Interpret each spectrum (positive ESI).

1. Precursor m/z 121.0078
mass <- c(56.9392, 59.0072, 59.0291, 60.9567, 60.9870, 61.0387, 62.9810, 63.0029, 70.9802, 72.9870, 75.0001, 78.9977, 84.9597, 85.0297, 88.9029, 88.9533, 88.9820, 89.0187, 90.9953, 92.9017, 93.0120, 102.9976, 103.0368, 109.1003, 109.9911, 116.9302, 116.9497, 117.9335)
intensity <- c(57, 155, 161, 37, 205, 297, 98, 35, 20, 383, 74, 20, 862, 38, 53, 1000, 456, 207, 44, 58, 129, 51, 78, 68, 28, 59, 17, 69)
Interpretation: Likely inorganic or metal-containing ion. A better scan would help confirm this. (p = 0.78). Elutes at 410 s.

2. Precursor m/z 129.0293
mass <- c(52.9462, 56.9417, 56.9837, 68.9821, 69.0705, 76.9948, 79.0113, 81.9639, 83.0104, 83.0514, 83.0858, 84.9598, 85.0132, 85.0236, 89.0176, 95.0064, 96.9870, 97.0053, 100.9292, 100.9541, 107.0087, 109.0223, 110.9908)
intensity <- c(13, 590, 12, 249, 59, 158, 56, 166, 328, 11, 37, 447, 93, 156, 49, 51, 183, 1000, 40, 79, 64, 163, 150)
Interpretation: Likely inorganic or metal-containing ion. A better scan would help confirm this. (p = 0.67). Elutes at 403 s.

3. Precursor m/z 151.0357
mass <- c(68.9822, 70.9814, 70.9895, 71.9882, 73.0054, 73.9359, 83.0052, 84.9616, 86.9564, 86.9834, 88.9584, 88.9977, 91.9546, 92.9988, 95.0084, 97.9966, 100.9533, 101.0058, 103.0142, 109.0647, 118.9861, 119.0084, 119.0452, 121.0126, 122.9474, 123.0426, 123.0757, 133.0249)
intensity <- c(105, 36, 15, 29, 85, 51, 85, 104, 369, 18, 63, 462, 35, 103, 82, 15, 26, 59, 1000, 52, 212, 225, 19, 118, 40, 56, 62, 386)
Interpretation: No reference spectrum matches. Formula: undetermined. Precursor loses H2O to 133.0249, CH4O to 119.0084. Elutes at 421 s.

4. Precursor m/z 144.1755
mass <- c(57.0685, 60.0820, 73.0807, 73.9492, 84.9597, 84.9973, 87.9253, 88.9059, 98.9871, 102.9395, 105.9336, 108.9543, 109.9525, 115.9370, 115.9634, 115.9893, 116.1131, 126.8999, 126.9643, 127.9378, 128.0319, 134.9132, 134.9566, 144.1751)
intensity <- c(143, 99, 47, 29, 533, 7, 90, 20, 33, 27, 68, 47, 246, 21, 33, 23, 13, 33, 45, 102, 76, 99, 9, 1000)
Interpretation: Ion formula probably C9H22N+. Elutes at 402 s.

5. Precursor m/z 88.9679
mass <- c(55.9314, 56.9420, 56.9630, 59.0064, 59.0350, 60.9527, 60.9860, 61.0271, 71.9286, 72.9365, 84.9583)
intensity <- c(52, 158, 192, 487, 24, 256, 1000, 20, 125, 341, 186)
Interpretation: Likely inorganic or metal-containing ion. (p = 0.80). Elutes at 425 s.

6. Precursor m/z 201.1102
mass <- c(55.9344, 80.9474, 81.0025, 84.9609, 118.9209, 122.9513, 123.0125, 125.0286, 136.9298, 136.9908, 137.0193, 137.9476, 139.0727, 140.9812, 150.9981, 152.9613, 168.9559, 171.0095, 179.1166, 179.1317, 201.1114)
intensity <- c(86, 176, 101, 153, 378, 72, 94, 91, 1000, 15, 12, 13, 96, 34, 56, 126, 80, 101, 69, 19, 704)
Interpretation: Likely inorganic or metal-containing ion. (p = 0.80). Elutes at 397 s.

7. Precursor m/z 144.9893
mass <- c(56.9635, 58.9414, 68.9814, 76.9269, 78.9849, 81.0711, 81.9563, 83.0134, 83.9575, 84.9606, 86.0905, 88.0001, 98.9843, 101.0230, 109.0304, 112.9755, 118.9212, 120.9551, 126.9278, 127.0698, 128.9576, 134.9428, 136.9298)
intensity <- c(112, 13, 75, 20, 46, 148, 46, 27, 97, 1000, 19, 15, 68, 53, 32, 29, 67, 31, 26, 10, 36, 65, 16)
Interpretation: Likely inorganic or metal-containing ion. A better scan would help confirm this. (p = 0.67). Elutes at 385 s.

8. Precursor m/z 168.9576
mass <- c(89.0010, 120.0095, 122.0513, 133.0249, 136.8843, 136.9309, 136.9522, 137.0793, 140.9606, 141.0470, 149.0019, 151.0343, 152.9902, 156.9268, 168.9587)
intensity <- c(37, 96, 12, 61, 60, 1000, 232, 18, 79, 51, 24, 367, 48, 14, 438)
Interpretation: Likely inorganic or metal-containing ion. A better scan would help confirm this. (p = 0.78). Elutes at 415 s.

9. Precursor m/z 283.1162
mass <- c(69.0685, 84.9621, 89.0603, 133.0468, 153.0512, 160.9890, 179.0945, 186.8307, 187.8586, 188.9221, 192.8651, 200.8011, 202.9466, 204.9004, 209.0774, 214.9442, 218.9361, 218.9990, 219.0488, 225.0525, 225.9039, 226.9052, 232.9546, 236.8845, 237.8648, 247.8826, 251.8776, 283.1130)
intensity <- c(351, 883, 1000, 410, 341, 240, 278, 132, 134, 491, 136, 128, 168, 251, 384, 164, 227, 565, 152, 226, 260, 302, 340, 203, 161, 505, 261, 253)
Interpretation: Ion formula probably C12H20NaO6+. Some main peaks are unassigned, so the spectrum may be mixed. Elutes at 416 s.

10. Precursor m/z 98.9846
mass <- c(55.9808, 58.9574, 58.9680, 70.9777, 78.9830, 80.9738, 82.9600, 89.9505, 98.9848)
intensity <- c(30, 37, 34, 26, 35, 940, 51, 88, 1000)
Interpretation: Likely inorganic or metal-containing ion. A better scan would help confirm this. (p = 0.78). Elutes at 389 s.

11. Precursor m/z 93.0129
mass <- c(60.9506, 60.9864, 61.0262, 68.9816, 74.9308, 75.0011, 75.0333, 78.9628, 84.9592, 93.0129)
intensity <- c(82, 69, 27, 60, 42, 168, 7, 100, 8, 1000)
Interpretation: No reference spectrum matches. Formula: undetermined. Precursor loses H2O to 75.0011, CH4O to 60.9864. Elutes at 391 s.

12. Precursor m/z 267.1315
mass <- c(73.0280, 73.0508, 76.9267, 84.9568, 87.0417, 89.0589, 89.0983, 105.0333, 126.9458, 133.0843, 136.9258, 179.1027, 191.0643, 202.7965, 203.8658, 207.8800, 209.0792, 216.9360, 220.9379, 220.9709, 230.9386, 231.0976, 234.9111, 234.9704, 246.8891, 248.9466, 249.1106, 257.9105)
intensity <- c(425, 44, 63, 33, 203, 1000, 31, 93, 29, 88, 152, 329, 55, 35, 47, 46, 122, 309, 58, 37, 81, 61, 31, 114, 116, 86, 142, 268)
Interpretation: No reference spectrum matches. Formula: undetermined. Elutes at 394 s.

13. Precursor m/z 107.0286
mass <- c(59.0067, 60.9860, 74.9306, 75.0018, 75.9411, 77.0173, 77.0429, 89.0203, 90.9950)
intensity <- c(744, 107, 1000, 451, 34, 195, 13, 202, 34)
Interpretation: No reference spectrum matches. Formula: undetermined. Precursor loses CH2O to 77.0173, CH4O to 75.0018, C2H6O to 60.9860. Elutes at 389 s.

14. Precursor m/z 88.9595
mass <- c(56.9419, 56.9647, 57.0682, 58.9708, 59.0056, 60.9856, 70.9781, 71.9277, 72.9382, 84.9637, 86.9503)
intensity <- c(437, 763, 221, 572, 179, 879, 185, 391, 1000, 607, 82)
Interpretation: Likely inorganic or metal-containing ion. (p = 0.80). Elutes at 428 s.

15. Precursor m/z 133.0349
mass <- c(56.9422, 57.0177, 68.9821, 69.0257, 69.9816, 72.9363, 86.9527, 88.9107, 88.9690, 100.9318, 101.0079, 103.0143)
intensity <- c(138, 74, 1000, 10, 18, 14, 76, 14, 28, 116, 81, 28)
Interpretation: Reads as magnesium adduct ion (MgC3H9O4+). (p = 0.74). Elutes at 414 s.

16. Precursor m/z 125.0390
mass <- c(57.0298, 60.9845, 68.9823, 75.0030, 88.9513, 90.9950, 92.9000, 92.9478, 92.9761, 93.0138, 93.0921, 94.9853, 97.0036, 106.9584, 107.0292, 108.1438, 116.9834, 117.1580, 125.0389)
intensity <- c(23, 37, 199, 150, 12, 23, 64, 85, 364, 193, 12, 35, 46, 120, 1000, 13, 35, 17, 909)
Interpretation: Reads as aluminium adduct ion (AlC2H10O4+). (p = 0.79). Elutes at 412 s.

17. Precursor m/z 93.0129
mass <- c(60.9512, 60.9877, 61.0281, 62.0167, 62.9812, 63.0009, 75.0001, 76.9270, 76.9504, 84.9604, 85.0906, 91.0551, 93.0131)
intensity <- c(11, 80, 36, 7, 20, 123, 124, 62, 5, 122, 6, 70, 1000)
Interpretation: Likely inorganic or metal-containing ion. A better scan would help confirm this. (p = 0.62). Elutes at 426 s.

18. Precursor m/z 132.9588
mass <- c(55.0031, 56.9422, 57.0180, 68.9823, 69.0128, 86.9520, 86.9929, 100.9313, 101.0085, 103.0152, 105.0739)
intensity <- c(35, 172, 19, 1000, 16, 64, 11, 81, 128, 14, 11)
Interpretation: Likely inorganic or metal-containing ion. (p = 0.80). Elutes at 405 s.

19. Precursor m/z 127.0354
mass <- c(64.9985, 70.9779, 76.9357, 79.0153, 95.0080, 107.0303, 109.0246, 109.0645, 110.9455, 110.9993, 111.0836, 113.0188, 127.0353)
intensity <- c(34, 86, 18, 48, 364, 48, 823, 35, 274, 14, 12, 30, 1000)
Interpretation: Reads as magnesium adduct ion (MgC3H7N2O2+). A better scan would help confirm this. (p = 0.53). Elutes at 403 s.

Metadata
Organism or sample type: Mus musculus
Instrument: 6545 Q-TOF LC/MS
Extract: chloroform-methanol-water (1:3:1)
Latitude and longitude as deposited: 40.00 N, 83.02 W
Treatment: untreated control
Material: bronchoalveolar lavage fluid
Health: healthy
Dataset: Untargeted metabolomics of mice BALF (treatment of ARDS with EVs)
